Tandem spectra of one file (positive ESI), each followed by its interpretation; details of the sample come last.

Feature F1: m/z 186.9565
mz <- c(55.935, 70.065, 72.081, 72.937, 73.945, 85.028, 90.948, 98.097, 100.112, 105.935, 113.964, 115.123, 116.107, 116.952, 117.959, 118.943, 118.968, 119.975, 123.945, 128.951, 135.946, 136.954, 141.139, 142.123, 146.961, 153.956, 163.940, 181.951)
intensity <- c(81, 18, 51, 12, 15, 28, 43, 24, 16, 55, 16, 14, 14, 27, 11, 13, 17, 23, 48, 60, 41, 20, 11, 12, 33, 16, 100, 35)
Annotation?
Reads as inorganic or metal-containing ion. Retention time: 0.1 min.

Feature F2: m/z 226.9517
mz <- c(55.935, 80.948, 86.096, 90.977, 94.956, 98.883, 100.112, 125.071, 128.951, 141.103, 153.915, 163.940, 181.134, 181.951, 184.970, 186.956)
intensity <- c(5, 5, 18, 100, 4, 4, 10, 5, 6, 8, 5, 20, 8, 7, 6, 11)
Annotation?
Reads as inorganic or metal-containing ion. Retention time: 0.2 min.

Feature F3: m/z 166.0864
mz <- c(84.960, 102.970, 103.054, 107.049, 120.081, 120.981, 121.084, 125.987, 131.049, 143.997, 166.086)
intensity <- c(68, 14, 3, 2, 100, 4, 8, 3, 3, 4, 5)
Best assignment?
Tentatively Phenylalanine, NC(Cc1ccccc1)C(=O)O (C9H11NO2, [M+H]+). Retention time: 0.1 min.
Possible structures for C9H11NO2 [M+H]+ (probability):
Phenylalanine, NC(Cc1ccccc1)C(=O)O (0.50)
something else (0.50)
Peaks:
120.081: C8H10N+ (CH2O2 lost)
166.086: C9H12NO2+ (precursor)

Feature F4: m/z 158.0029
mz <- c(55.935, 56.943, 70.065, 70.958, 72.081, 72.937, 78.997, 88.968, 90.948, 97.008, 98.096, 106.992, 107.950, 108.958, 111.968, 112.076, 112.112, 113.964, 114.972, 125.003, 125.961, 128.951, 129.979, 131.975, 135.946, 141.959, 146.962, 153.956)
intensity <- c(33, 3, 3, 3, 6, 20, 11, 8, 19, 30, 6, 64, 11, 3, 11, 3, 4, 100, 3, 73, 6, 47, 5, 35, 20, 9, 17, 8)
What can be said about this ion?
Reads as inorganic or metal-containing ion. This scan alone may not settle the call. Retention time: 0.3 min.

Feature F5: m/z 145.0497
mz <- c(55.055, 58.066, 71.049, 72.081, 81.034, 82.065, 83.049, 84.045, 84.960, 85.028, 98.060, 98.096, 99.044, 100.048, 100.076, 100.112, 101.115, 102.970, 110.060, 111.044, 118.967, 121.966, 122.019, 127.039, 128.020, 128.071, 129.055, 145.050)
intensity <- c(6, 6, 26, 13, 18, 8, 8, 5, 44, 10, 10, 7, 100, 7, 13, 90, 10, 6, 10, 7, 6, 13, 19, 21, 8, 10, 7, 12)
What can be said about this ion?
The ion is C6H9O4+. Much of the strong signal is not assigned to this ion. Retention time: 0.3 min.

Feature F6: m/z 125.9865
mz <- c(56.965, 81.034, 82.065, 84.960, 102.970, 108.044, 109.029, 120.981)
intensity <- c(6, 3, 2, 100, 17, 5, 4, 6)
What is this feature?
Probably not a sample metabolite as such: calcium adduct ion, CaC3H4NO2+. Retention time: 0.1 min.

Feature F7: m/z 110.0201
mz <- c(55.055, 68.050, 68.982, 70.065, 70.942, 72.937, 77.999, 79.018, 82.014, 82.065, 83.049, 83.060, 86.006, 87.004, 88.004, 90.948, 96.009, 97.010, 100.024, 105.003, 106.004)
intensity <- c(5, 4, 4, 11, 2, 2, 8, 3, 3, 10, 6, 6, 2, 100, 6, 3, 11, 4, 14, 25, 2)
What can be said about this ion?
Probably not a sample metabolite as such: magnesium adduct ion, MgC2H4N3O+. Retention time: 0.1 min.

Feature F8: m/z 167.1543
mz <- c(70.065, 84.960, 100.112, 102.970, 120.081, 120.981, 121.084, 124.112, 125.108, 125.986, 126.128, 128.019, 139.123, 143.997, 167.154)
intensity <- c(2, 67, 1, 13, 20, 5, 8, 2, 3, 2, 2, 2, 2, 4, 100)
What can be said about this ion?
Best ion formula, uncertain: C10H19N2+. Possibly formed in the source. Retention time: 0.1 min.

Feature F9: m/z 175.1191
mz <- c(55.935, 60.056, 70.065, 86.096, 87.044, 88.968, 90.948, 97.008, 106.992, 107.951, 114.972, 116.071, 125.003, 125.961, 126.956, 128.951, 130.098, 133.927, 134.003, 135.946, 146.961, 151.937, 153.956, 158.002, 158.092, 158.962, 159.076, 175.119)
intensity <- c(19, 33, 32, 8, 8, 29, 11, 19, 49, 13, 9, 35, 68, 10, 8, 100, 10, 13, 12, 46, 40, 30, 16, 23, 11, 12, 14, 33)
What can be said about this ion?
The ion is C6H15N4O2+. Much of the strong signal is not assigned to this ion. Retention time: 0.2 min.

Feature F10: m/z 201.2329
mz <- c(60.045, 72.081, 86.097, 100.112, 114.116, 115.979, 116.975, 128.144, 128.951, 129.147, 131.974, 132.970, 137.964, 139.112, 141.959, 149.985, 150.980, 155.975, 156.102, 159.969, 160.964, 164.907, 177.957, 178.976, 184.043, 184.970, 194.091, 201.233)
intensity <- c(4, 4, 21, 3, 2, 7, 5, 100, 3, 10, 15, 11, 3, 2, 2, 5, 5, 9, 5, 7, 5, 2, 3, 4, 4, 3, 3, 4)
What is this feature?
Likely formula C12H28N2 ([M+H]+, ion C12H29N2+). Retention time: 0.1 min.
Possible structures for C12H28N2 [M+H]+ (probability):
N,N,N',N'-tetraethylbutane-1,4-diamine, CCN(CC)CCCCN(CC)CC (0.10)
something else (0.90)
Peaks:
86.097: C5H12N+
128.144: C8H18N+ (C4H11N lost)
201.233: C12H29N2+ (precursor)

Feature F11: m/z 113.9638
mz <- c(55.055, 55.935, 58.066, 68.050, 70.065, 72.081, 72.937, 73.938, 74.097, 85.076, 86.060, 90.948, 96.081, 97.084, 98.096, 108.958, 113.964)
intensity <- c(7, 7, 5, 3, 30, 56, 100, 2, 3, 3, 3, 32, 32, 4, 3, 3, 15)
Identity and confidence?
Probably not a sample metabolite as such: iron adduct ion, FeC2H4NO+. This scan alone may not settle the call. Retention time: 0.1 min.

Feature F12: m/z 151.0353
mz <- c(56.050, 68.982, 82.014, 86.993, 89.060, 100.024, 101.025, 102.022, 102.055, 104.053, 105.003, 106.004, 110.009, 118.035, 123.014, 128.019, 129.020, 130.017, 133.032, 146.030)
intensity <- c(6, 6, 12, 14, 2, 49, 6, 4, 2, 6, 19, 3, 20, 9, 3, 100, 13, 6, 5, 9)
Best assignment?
Probably not a sample metabolite as such: magnesium adduct ion, MgC5H7N2O2+. Retention time: 0.1 min.

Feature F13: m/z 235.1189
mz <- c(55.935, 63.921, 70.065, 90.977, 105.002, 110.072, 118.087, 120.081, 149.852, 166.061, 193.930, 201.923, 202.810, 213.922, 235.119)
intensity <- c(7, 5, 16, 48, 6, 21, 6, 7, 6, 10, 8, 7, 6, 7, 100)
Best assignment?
The ion is C11H15N4O2+. Retention time: 0.3 min.

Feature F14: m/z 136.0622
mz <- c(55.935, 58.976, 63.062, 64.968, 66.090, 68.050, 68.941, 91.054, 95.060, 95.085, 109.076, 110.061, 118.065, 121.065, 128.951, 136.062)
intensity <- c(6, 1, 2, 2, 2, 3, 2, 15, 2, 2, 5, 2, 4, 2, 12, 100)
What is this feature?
Best ion formula, uncertain: C5H6N5+. Retention time: 0.3 min.

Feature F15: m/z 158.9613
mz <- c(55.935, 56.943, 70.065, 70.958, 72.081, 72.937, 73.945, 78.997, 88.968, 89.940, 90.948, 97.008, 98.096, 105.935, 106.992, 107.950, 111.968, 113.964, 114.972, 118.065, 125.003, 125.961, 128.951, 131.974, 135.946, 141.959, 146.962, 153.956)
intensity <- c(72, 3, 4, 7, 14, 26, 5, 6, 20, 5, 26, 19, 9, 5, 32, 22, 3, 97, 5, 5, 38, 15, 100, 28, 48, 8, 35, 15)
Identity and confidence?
Reads as inorganic or metal-containing ion. Retention time: 0.1 min.

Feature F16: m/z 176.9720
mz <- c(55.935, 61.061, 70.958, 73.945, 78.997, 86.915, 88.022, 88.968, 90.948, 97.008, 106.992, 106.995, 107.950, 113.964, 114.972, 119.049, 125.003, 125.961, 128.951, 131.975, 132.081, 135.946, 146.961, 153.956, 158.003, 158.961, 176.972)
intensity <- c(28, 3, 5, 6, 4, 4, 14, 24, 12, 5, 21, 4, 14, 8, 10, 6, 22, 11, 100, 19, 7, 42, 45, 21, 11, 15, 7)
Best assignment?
Reads as inorganic or metal-containing ion. Retention time: 0.1 min.

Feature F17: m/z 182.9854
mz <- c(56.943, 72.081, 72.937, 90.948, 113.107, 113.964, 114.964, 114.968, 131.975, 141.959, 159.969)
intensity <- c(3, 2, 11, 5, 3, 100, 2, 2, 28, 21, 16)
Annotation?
Reads as inorganic or metal-containing ion. Retention time: 0.1 min.

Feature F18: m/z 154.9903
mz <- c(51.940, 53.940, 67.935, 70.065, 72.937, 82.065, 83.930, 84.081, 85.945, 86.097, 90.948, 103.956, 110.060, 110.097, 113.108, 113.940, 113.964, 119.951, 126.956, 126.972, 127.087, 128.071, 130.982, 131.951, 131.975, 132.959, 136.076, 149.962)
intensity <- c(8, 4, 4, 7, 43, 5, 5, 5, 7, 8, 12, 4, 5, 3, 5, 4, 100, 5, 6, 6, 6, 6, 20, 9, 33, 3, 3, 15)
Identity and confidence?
Reads as inorganic or metal-containing ion. Retention time: 0.3 min.

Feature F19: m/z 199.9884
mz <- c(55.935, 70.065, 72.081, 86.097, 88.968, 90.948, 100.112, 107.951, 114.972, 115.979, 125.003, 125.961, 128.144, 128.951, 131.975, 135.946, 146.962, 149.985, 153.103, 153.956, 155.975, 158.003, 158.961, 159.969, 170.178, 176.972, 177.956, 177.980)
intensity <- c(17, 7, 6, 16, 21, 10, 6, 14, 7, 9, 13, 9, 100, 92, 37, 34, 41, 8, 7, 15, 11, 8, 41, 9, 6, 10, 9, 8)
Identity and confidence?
Reads as inorganic or metal-containing ion. Retention time: 0.1 min.

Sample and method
MS platform: Q Exactive
Run type: blank
Data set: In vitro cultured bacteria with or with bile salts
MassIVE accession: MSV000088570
